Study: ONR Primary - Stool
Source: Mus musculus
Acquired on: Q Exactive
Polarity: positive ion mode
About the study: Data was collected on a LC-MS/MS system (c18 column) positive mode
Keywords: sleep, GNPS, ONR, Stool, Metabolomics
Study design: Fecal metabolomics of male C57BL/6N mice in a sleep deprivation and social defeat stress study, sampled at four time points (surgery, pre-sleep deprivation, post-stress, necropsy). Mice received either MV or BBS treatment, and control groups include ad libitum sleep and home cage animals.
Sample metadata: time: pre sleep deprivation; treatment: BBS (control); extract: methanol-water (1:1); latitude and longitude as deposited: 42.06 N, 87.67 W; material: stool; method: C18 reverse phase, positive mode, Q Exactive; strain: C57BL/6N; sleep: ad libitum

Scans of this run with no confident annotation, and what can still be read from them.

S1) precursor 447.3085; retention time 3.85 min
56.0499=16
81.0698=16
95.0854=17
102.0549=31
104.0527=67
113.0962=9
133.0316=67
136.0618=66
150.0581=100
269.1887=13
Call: Low-mass fragments fit 136.0618 C5H6N5+, 113.0962 C7H13O+, 102.0549 C4H8NO2+, 95.0854 C7H11+, 81.0698 C6H9+, 56.0499 C3H6N+. Often a marker: 136.0618 (protonated adenine); isomers are possible. Formula: undetermined. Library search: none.

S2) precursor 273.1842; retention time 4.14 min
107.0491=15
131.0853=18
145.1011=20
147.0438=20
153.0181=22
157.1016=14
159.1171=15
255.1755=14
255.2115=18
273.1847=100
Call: The ion is C18H25O2+. Estimated probability 1.00.
Annotated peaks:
107.0491: C7H7O+
131.0853: C10H11+
145.1011: C11H13+
147.0438: C9H7O2+
157.1016: C12H13+
159.1171: C12H15+
273.1847: precursor

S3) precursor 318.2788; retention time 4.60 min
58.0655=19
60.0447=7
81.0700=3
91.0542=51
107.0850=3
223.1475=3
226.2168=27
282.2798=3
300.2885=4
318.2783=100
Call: C21H36NO+; most likely C21H36NO as [M]+. No structure assigned. Estimated probability 0.89.
Annotated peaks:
58.0655: C3H8N+
60.0447: C2H6NO+
81.0700: C6H9+
91.0542: C7H7+
107.0850: C8H11+
226.2168: C14H28NO+ loss of C7H8
318.2783: precursor
Ranked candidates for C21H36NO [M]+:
CC(=O)CCCCCCCCCC[N+](C)(C)Cc1ccccc1 (in silico) 23%
other 77%

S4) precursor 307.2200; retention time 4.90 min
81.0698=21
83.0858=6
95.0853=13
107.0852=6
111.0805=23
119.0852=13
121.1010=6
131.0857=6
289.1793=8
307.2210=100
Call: Low-mass fragments fit 131.0857 C10H11+, 121.1010 C9H13+, 119.0852 C9H11+, 107.0852 C8H11+, 95.0853 C7H11+, 83.0858 C6H11+, 81.0698 C6H9+. Formula: undetermined. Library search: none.

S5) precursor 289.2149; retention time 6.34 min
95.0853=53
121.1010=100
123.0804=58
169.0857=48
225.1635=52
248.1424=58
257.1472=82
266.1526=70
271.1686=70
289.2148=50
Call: Ion formula probably C19H29O2+. Estimated probability 0.70.
Annotated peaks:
95.0853: C7H11+
121.1010: C9H13+
123.0804: C8H11O+
225.1635: C17H21+ loss of C2H8O2
289.2148: precursor

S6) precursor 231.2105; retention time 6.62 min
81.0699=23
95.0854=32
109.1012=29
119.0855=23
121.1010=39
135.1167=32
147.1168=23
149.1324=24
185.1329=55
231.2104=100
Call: The ion is C17H27+. Estimated probability 1.00.
Annotated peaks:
81.0699: C6H9+
95.0854: C7H11+
109.1012: C8H13+
119.0855: C9H11+
121.1010: C9H13+
135.1167: C10H15+ loss of C7H12
147.1168: C11H15+ loss of C6H12
149.1324: C11H17+ loss of C6H10
231.2104: precursor
Ranked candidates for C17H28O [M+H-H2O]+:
OC1(C2CCC3CCCCC3C2)C2CCCCC21 10%
8-(cyclohepten-1-yl)spiro[4.5]decan-8-ol, OC1(C2=CCCCCC2)CCC2(CCCC2)CC1 5%
di(cycloocten-1-yl)methanol, OC(C1=CCCCCCC1)C1=CCCCCCC1 4%
other 81%

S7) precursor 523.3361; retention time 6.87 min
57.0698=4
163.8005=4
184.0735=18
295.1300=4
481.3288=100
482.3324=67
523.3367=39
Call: Tentative formulas, best first: C28H47N2O7+ (85% of fragment height). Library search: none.

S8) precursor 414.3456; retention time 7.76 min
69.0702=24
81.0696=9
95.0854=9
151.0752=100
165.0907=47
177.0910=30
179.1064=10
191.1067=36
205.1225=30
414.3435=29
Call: Low-mass fragments fit 95.0854 C7H11+, 81.0696 C6H9+, 69.0702 C5H9+. Formula: undetermined. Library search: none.
